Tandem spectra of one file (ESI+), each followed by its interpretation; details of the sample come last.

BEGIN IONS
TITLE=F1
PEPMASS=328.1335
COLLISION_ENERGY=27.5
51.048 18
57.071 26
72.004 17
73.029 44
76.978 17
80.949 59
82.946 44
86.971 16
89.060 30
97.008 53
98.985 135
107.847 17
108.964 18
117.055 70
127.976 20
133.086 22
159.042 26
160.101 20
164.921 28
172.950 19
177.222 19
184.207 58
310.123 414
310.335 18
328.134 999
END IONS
Losses from the precursor: H2O to 310.123. By mass alone: 133.086 C6H13O3+, 117.055 C5H9O3+, 89.060 C4H9O2+, 73.029 C3H5O2+, 57.071 C4H9+. The spectrum may be mixed. Retention 71 s.

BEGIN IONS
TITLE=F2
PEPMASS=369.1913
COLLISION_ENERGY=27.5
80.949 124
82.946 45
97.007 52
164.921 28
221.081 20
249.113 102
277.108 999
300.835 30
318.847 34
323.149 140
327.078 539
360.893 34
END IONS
Ion C19H29O7+, likely [M+H]+ of C19H28O7; structure open. Some main peaks are unassigned, so the spectrum may be mixed. The spectrum may be mixed. Retention 73 s.

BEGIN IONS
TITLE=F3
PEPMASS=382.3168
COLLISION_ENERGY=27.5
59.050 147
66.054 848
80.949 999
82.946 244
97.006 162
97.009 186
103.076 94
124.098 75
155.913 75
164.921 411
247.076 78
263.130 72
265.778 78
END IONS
By mass alone: 103.076 C5H11O2+, 59.050 C3H7O+. Retention 79 s.

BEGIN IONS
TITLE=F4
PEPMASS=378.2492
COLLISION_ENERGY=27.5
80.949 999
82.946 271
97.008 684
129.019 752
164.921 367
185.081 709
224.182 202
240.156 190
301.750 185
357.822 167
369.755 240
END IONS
Composition C18H36NO7+; not identified further. Some main peaks are unassigned, so the spectrum may be mixed. Retention 80 s.

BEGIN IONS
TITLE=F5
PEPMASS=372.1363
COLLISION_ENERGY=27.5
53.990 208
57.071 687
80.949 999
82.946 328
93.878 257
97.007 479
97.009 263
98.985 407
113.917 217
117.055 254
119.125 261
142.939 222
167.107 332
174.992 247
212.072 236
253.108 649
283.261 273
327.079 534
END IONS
Losses from the precursor: C2H7N to 327.079. By mass alone: 117.055 C5H9O3+, 57.071 C4H9+. The spectrum may be mixed. Retention 70 s.

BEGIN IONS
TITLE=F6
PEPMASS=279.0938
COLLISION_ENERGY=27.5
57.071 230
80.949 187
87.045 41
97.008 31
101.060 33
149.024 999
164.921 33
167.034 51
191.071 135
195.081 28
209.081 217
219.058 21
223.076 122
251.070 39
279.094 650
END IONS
Tentative composition C18H16OP+. Some main peaks are unassigned, so the spectrum may be mixed. The spectrum may be mixed. Retention 80 s.

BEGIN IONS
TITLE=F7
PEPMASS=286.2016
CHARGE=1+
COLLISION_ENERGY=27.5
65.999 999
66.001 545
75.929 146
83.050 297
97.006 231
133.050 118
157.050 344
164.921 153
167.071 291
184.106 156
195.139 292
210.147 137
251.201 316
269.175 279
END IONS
Composition C15H28NO4+; not identified further. This scan alone may not settle the call. Some main peaks are unassigned, so the spectrum may be mixed. The spectrum may be mixed. Retention 73 s.

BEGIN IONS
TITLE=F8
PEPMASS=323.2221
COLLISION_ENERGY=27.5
57.071 191 C4H9+
59.050 45 C3H7O+
74.091 36
80.949 427
85.029 342 C4H5O2+
85.926 47
97.008 94
101.024 252 C4H5O3+
103.040 159 C4H7O3+
119.034 45 C4H7O4+
129.055 230 C6H9O3+
133.102 69 C10H13+
138.907 40
161.096 129 C11H13O+
165.055 97 C9H9O3+
175.112 133 C12H15O+
179.107 77 C11H15O2+
180.895 118
193.123 92 C12H17O2+
203.107 119
207.138 44 C13H19O2+
221.118 999 C13H17O3+
239.128 58 C13H19O4+ loss of C6H12
267.159 190 C15H23O4+ loss of C4H8
277.180 59 C17H25O3+ loss of C2H6O
281.176 85 C16H25O4+ loss of C3H6
305.212 57 C19H29O3+ loss of H2O
323.223 63 precursor
END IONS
Ion C19H31O4+, likely [M+H]+ of C19H30O4; structure open. Retention 80 s.

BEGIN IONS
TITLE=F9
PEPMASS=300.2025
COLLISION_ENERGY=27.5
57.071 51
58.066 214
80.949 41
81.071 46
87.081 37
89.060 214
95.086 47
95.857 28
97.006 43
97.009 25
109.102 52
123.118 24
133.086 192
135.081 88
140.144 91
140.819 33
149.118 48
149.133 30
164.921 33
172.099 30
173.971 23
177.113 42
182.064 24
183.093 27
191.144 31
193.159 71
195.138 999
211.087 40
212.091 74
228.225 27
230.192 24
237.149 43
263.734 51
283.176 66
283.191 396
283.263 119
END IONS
Tentative composition C12H30NO7+. Some main peaks are unassigned, so the spectrum may be mixed. The spectrum may be mixed. Retention 78 s.

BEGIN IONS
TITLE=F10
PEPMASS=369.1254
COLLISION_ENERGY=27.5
80.949 264
82.946 112
88.021 25
97.006 48 CH6O3P+
97.009 62
164.921 60
171.835 32
277.108 318
277.142 32
277.926 30
294.230 35
300.835 64
318.846 88
323.103 64
327.079 999 C18H16O4P+ loss of C3H6
341.114 136
360.893 48
END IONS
[M+H]+ of C21H21O4P; a weak lead is 2-Isopropylphenyl diphenyl phosphate, CC(C)c1ccccc1OP(=O)(Oc1ccccc1)Oc1ccccc1 or something close to it. The spectrum may be mixed. Retention 70 s.
Ranked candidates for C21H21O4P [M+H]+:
  2-Isopropylphenyl diphenyl phosphate, CC(C)c1ccccc1OP(=O)(Oc1ccccc1)Oc1ccccc1: 46%
  diphenyl (4-propan-2-ylphenyl) phosphate, CC(C)c1ccc(OP(=O)(Oc2ccccc2)Oc2ccccc2)cc1: 4%
  none of these: 50%

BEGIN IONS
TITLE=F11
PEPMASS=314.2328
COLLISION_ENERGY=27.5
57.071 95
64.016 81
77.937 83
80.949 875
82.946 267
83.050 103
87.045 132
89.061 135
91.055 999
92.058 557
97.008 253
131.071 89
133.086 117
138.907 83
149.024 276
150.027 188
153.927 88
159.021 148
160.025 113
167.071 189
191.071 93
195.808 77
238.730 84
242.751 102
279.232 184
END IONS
Tentative composition C17H32NO4+. The spectrum may be mixed. Retention 72 s.

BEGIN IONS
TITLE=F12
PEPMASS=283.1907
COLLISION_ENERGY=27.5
57.071 88 C4H9+
69.071 58 C5H9+
81.071 84 C6H9+
83.086 80 C6H11+
87.081 39
89.060 119
95.086 179 C7H11+
97.006 53
97.009 51
97.102 75 C7H13+
107.086 34
109.102 151 C8H13+
114.962 57
121.102 36
123.117 58 C9H15+
125.097 37
133.087 48
135.081 81 C9H11O+
135.117 58 C10H15+
137.097 96 C9H13O+
139.076 71 C8H11O2+
149.133 101 C11H17+
151.148 101 C11H19+
163.148 56 C12H19+
164.921 603
167.143 58 C11H19O+
171.024 44
175.149 48 C13H19+
191.143 57 C13H19O+ loss of C3H8O3
193.159 44 C13H21O+ loss of C3H6O3
195.102 42 C11H15O3+ loss of C5H12O
195.138 999 C12H19O2+ loss of C4H8O2
209.154 39
219.138 35
222.880 49
224.877 34
END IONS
Ion C16H27O4+, likely [M+H]+ of C16H26O4; structure open. The spectrum may be mixed. Retention 78 s.

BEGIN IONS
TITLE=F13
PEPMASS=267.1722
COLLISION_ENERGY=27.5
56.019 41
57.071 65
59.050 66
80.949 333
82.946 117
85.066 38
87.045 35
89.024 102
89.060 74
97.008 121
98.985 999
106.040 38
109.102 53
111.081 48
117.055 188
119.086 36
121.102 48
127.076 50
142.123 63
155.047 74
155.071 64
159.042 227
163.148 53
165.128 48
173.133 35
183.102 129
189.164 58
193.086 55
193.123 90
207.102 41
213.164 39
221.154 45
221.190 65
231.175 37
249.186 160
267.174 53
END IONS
By mass alone: 163.148 C12H19+, 155.071 C8H11O3+, 142.123 C8H16NO+, 127.076 C7H11O2+, 117.055 C5H9O3+, 109.102 C8H13+, 89.060 C4H9O2+, 89.024 C3H5O3+, 59.050 C3H7O+, 57.071 C4H9+. The spectrum may be mixed. Retention 70 s.

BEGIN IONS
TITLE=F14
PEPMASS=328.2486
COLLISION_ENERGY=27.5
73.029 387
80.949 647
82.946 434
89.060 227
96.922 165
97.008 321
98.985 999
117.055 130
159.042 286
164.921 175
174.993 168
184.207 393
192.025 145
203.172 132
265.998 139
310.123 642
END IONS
Tentative composition C18H34NO4+. This scan alone may not settle the call. The spectrum may be mixed. Retention 78 s.

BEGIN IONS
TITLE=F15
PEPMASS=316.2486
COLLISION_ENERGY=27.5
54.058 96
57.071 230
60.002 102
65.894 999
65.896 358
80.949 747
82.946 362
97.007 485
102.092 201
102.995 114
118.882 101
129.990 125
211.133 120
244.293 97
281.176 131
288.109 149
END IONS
Tentative composition C17H34NO4+. Some main peaks are unassigned, so the spectrum may be mixed. The spectrum may be mixed. Retention 77 s.

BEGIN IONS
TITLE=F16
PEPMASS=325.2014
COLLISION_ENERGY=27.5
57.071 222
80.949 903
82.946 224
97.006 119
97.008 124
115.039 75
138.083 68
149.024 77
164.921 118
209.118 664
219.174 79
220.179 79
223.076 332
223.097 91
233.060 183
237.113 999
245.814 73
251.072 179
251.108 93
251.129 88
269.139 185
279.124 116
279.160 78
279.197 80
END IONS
Composition C18H29O5+; not identified further. This ion alone may not settle the call. Some main peaks are unassigned, so the spectrum may be mixed. The spectrum may be mixed. Retention 78 s.

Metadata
Species: Homo sapiens
Acquired on: Thermo Q Exactive Orbitrap
Sample metadata: material: Adipocyte spheroids; extract: hexane phase; time: day 12; strain: TERT-hWA; method: hexane phase; reversed phase C18; positive mode; treatment: adipogenic differentiation cocktail
Title: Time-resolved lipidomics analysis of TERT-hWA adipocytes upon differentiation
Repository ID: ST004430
